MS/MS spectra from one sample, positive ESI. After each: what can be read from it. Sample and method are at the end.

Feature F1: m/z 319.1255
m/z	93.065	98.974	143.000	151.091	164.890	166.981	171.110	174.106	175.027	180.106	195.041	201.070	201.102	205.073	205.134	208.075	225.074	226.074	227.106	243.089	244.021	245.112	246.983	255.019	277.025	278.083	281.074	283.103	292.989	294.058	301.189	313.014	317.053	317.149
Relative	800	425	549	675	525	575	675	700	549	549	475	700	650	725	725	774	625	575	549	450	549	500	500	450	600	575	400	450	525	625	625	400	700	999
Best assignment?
Tentative composition C14H20N2NaO5+. This ion alone may not settle the call. Eluted at 0.7 min.

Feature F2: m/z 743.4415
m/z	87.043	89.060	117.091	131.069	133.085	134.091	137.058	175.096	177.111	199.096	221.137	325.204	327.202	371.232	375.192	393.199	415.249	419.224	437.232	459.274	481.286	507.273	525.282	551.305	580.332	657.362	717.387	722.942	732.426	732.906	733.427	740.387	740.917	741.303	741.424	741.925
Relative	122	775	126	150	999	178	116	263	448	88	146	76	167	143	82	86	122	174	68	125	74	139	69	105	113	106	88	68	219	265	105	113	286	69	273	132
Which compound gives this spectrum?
Small ions: 89.060 C4H9O2+, 87.043 C4H7O2+. No confident formula. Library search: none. Eluted at 3.6 min.

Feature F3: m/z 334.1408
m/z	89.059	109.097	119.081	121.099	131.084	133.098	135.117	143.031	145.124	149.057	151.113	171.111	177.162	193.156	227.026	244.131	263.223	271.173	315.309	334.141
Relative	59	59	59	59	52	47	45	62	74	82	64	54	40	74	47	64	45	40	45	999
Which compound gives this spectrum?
The ion is C19H21NNaO3+. This ion alone may not settle the call. Eluted at 5.5 min.

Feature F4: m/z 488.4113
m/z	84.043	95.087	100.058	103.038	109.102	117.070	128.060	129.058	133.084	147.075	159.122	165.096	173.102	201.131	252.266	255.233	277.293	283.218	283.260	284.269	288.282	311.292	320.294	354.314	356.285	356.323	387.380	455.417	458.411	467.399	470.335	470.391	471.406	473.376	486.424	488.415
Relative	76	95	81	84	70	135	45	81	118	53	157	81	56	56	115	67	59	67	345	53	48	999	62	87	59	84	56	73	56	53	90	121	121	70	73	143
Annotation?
Small ions: 173.102 C6H13N4O2+, 159.122 C6H15N4O+, 147.075 C5H11N2O3+, 117.070 C9H9+, 103.038 C4H7O3+. No confident formula. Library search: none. Eluted at 8.0 min.

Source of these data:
Organism: Homo sapiens
Instrument: maXis
Study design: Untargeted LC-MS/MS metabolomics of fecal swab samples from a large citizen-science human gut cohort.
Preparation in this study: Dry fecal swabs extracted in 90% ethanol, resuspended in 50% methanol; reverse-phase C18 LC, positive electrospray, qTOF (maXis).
Clinical group: unhealthy (not otherwise specified)
Extract: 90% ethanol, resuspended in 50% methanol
Material: feces
Dataset: AmericanGut3K dataset
Keywords: Fecal
Repository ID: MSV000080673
